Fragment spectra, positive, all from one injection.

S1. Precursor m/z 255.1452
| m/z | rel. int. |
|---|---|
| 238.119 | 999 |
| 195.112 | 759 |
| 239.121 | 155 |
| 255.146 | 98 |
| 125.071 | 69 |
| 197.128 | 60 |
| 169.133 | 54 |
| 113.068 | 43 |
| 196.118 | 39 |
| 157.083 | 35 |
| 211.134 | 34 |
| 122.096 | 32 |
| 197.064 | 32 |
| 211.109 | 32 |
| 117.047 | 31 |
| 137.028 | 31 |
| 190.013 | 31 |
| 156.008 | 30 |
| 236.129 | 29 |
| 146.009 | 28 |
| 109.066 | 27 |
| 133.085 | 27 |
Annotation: Ion C11H19N4O3+, likely [M+H]+ of C11H18N4O3; structure open. RT 2.1 min.

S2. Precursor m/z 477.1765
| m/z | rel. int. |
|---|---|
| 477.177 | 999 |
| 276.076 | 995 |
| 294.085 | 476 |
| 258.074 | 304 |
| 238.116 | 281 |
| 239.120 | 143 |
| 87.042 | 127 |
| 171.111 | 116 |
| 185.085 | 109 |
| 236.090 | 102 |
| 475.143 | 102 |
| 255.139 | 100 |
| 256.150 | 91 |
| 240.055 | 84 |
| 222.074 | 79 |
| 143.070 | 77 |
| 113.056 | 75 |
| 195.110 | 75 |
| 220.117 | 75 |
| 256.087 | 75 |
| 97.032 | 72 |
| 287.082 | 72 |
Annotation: Low-mass fragments fit 143.070 C7H11O3+. Formula: undetermined. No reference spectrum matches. RT 2.1 min.

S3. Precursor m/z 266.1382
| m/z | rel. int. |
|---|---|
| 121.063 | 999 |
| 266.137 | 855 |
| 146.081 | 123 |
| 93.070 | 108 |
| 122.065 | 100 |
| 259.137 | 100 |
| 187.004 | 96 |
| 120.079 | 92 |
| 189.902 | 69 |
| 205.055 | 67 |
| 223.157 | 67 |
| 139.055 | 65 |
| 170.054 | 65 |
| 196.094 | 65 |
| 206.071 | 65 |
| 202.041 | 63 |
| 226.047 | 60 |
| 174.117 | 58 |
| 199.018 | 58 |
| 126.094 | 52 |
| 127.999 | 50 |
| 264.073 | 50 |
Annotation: Tentative composition C14H20NO4+. Much of the strong signal is not assigned to this ion. RT 2.1 min.

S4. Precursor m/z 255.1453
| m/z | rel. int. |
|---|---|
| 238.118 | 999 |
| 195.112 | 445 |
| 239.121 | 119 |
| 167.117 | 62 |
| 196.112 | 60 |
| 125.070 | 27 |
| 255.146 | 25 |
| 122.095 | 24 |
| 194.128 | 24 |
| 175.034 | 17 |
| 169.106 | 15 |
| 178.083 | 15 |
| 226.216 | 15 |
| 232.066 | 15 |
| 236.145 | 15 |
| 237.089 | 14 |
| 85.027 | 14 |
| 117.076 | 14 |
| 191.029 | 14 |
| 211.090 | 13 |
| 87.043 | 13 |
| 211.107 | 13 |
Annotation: Ion C11H19N4O3+, likely [M+H]+ of C11H18N4O3; structure open. RT 2.1 min.
Assigned peaks: 255.146 C11H19N4O3+ precursor; 238.118 C11H16N3O3+ loss of NH3; 195.112 C10H15N2O2+ loss of CH4N2O; 167.117 C9H15N2O+ loss of C2H4N2O2
Possible structures for C11H18N4O3 [M+H]+ (probability): NC(=O)NCCCC1NC(=O)C2CCCN2C1=O (in silico) (0.22); not listed (0.78)

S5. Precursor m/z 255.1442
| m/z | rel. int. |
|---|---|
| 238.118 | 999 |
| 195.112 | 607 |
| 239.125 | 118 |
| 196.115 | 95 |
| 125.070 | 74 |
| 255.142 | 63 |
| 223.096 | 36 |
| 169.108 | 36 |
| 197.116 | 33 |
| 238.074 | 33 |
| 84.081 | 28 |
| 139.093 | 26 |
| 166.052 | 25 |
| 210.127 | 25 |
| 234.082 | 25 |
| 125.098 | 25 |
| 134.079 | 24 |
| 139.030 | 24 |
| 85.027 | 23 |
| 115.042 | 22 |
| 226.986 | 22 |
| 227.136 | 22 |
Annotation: Ion C11H19N4O3+, likely [M+H]+ of C11H18N4O3; structure open. A better scan would help confirm this. RT 2.1 min.
Assigned peaks: 255.142 C11H19N4O3+ precursor; 239.125 C11H17N3O3+•; 238.118 C11H16N3O3+ loss of NH3; 195.112 C10H15N2O2+ loss of CH4N2O; 125.070 C6H9N2O+ loss of C5H10N2O2
Possible structures for C11H18N4O3 [M+H]+ (probability): NC(=O)NCCCC1NC(=O)C2CCCN2C1=O (in silico) (0.20); not listed (0.80)

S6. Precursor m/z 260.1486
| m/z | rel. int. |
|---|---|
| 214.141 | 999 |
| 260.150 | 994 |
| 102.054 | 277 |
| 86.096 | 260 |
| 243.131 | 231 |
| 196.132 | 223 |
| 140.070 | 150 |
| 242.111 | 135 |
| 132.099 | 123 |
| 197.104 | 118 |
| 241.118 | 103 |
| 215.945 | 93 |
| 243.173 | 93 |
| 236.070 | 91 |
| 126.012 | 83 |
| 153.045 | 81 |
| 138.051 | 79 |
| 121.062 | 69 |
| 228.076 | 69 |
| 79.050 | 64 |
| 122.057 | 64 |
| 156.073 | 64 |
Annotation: Ion C12H22NO5+, likely [M+H]+ of C12H21NO5; structure open. RT 2.1 min.

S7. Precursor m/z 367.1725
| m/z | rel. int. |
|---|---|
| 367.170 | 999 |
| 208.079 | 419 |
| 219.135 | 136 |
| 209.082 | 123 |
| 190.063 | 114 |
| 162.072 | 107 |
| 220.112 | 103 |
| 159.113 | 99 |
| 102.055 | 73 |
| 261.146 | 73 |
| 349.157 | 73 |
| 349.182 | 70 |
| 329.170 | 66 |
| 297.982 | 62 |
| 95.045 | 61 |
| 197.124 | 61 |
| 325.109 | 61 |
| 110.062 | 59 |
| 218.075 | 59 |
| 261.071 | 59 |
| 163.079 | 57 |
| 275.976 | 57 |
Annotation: Low-mass fragments fit 159.113 C7H15N2O2+, 102.055 C4H8NO2+. Formula: undetermined. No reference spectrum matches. RT 2.1 min.

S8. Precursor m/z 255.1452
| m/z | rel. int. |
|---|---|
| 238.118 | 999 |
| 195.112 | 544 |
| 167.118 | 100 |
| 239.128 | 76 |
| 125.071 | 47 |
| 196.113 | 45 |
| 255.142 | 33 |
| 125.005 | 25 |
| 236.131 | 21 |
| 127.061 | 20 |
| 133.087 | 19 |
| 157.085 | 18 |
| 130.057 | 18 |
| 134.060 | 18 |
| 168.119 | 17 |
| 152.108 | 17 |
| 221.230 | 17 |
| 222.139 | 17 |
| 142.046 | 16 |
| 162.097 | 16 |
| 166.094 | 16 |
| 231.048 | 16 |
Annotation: Ion C11H19N4O3+, likely [M+H]+ of C11H18N4O3; structure open. RT 2.1 min.
Assigned peaks: 255.142 C11H19N4O3+ precursor; 238.118 C11H16N3O3+ loss of NH3; 195.112 C10H15N2O2+ loss of CH4N2O; 167.118 C9H15N2O+ loss of C2H4N2O2; 125.071 C6H9N2O+ loss of C5H10N2O2
Possible structures for C11H18N4O3 [M+H]+ (probability): NC(=O)NCCCC1NC(=O)C2CCCN2C1=O (in silico) (0.22); not listed (0.78)

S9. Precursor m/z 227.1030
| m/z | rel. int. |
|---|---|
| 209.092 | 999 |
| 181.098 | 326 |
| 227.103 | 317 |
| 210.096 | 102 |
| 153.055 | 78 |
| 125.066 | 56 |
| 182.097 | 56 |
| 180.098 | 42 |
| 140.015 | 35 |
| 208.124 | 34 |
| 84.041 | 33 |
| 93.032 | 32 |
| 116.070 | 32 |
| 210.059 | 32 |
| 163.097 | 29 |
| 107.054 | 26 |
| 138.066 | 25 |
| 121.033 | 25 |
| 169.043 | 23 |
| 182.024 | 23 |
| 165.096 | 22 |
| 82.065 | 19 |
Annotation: Tentatively Cyclo(Pro-Glu), O=C(O)CCC1NC(=O)C2CCCN2C1=O or a related isomer (C10H14N2O4, [M+H]+). Likely class: Carboxylic acids and derivatives. A better scan would help confirm this. RT 2.1 min.
Assigned peaks: 227.103 C10H15N2O4+ precursor; 209.092 C10H13N2O3+ loss of H2O; 153.055 C8H9O3+ loss of C2H6N2O
Possible structures for C10H14N2O4 [M+H]+ (probability): Cyclo(Pro-Glu), O=C(O)CCC1NC(=O)C2CCCN2C1=O (0.58); PyroGlu-Pro, O=C1CCC(C(=O)N2CCCC2C(=O)O)N1 (0.03); not listed (0.39)

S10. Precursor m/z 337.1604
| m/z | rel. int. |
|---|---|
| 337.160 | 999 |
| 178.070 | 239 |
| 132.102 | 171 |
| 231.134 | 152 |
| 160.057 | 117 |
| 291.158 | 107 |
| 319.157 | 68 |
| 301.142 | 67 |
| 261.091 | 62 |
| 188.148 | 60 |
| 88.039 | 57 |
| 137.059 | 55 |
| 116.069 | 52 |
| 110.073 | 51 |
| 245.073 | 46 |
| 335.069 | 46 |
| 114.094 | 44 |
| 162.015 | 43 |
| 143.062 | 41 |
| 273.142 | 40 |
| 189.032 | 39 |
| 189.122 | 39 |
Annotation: Low-mass fragments fit 132.102 C6H14NO2+, 88.039 C3H6NO2+. Formula: undetermined. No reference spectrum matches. RT 2.2 min.

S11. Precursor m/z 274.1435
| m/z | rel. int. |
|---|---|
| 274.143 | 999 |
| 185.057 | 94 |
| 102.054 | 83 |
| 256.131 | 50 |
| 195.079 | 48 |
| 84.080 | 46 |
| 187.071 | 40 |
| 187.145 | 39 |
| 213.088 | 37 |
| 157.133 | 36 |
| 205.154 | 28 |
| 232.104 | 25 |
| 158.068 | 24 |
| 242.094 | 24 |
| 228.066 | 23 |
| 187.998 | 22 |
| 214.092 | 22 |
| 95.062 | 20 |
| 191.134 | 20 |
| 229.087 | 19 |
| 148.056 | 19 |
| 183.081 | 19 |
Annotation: Ion C16H20NO3+, likely [M+H]+ of C16H19NO3; structure open. RT 2.2 min.

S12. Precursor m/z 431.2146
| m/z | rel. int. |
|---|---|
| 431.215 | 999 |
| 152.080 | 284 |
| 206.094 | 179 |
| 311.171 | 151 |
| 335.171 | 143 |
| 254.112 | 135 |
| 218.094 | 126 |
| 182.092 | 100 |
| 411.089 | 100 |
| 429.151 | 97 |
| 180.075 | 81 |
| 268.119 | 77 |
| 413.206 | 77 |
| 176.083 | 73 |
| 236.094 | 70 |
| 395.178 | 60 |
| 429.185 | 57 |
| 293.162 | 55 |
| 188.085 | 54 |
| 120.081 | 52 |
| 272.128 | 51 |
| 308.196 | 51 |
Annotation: Tentative composition C18H31N4O8+. A better scan would help confirm this. RT 2.2 min.

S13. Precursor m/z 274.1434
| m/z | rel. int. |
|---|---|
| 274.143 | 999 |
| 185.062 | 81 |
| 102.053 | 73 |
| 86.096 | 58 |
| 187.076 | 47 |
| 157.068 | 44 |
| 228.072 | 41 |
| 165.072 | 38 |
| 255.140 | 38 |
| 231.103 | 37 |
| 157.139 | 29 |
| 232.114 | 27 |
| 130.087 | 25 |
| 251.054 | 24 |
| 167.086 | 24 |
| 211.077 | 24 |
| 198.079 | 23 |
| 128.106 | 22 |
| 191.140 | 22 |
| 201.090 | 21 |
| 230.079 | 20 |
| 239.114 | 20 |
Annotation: Tentative composition C16H20NO3+. RT 2.2 min.

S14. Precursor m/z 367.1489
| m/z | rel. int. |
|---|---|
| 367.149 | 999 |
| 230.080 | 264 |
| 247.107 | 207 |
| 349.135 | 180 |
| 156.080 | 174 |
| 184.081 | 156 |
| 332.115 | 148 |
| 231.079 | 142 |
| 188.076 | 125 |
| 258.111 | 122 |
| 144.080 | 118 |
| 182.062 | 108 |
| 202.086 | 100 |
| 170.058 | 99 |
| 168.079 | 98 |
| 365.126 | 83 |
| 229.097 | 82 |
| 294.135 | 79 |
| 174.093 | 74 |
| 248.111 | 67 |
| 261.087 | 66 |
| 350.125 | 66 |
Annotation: Tentative composition C17H23N2O7+. RT 2.2 min.

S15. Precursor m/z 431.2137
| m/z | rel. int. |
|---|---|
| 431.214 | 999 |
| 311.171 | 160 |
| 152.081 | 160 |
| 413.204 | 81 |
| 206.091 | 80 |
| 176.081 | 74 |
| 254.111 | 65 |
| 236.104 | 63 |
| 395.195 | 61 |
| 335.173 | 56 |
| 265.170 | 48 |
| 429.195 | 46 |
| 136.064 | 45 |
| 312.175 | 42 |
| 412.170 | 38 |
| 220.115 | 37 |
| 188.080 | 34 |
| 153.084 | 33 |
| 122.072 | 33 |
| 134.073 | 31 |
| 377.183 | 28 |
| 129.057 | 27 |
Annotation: Tentative composition C18H31N4O8+. RT 2.2 min.
Assigned peaks: 431.214 C18H31N4O8+ precursor; 377.183 C18H25N4O5+ loss of 3 H2O; 311.171 C14H23N4O4+ loss of C4H8O4; 236.104 C13H16O4+•; 206.091 C10H12N3O2+; 176.081 C9H10N3O+; 152.081 C7H10N3O+; 136.064 C7H8N2O+•; 134.073 C9H10O+•; 129.057 C9H7N+•; 122.072 C6H8N3+

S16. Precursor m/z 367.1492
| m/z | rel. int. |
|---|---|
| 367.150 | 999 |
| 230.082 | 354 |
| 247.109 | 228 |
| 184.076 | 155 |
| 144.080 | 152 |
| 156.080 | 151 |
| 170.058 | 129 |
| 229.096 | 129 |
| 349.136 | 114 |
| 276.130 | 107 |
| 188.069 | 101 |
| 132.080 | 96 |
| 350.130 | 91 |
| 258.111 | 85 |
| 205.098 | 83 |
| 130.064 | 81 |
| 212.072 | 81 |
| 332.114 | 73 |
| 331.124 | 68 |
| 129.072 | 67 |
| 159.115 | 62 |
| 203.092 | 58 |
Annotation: Low-mass fragments fit 156.080 C11H10N+, 144.080 C10H10N+, 132.080 C9H10N+, 130.064 C9H8N+. Formula: undetermined. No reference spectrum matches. RT 2.3 min.

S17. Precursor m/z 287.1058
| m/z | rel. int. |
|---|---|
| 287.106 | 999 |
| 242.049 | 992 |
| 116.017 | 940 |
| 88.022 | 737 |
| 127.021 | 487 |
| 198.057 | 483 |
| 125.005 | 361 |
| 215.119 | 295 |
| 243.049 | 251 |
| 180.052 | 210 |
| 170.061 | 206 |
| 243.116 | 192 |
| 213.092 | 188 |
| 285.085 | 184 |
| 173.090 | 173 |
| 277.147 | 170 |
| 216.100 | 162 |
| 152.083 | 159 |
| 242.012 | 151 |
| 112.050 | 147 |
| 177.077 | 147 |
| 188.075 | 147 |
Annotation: Neutral losses: CO2 to 243.116. Formula: undetermined. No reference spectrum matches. RT 2.3 min.

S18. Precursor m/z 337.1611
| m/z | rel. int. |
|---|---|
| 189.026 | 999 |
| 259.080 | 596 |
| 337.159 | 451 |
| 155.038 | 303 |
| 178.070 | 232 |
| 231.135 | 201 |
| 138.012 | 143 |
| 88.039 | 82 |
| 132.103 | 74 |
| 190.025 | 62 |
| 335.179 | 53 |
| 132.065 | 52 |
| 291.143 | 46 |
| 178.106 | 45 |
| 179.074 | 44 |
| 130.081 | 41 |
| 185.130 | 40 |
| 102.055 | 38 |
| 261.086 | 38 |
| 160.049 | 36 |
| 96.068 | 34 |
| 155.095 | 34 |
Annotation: Low-mass fragments fit 132.065 C5H10NO3+, 88.039 C3H6NO2+. Formula: undetermined. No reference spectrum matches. RT 2.3 min.

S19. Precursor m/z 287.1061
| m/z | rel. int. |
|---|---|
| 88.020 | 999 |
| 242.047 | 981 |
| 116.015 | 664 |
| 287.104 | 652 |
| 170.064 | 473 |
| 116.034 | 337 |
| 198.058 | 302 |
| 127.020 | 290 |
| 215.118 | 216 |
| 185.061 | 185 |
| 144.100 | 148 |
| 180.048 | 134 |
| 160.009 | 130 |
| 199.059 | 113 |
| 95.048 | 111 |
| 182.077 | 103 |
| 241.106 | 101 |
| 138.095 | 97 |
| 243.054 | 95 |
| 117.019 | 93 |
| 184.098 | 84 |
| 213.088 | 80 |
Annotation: Low-mass fragments fit 116.034 C4H6NO3+. Formula: undetermined. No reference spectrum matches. RT 2.3 min.

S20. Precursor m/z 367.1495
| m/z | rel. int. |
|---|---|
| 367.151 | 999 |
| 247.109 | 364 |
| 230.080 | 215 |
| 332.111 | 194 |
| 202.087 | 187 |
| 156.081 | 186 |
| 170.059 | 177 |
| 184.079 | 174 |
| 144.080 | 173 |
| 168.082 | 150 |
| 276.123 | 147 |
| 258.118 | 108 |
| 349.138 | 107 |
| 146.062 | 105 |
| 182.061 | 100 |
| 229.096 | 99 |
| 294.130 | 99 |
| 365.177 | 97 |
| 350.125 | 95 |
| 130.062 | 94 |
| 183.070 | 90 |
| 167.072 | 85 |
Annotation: Ion formula C17H23N2O7+; adduct and structure open. RT 2.3 min.
Assigned peaks: 367.151 C17H23N2O7+ precursor; 349.138 C17H21N2O6+ loss of H2O; 332.111 C17H18NO6+ loss of H2O + NH3; 276.123 C15H18NO4+ loss of C2H5NO3; 230.080 C13H12NO3+ loss of C4H11NO4; 229.096 C13H13N2O2+ loss of C4H10O5; 202.087 C12H12NO2+ loss of C5H11NO5; 170.059 C11H8NO+ loss of C6H15NO6; 167.072 C12H9N+•; 156.081 C11H10N+; 144.080 C10H10N+

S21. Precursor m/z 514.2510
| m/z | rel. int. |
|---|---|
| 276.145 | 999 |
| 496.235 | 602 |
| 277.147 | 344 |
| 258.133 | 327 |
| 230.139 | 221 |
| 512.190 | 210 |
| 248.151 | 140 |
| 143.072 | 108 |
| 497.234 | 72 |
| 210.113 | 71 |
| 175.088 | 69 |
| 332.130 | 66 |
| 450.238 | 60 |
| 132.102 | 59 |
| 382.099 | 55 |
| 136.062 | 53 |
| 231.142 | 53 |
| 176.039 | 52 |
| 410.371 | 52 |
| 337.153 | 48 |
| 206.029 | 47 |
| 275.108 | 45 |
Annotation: Low-mass fragments fit 136.062 C5H6N5+, 132.102 C6H14NO2+. Formula: undetermined. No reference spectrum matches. RT 2.3 min.

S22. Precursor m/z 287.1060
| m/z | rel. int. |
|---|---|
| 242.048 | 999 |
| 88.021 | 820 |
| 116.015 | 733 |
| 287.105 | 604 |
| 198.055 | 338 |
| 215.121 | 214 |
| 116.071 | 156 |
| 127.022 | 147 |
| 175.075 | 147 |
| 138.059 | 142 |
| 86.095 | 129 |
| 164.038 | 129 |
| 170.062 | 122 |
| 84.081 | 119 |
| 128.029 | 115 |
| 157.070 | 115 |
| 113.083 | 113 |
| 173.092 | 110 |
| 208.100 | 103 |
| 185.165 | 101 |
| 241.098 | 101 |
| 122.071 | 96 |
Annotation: Tentative composition C12H19N2O4S+. RT 2.3 min.
Assigned peaks: 287.105 C12H19N2O4S+ precursor; 242.048 C10H12NO4S+ loss of C2H7N; 215.121 C10H19N2OS+ loss of C2O3; 175.075 C11H11O2+ loss of CH8N2O2S; 173.092 C7H13N2O3+ loss of C5H6OS; 164.038 C5H10NO3S+ loss of C7H9NO; 116.071 C5H10NO2+ loss of C7H9NO2S; 116.015 C4H6NOS+ loss of C8H13NO3; 88.021 C3H6NS+ loss of C9H13NO4; 84.081 C5H10N+

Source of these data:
Sample origin: Homo sapiens
Mass spectrometer: maXis impact HD
Preparation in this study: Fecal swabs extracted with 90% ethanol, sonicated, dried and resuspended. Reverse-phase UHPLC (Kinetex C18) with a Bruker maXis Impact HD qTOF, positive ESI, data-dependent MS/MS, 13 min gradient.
Extract: 90% ethanol-water
Method: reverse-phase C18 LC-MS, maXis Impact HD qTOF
Material: stool (fecal swab)
Title: American Gut Phase 1 - Metabolomics
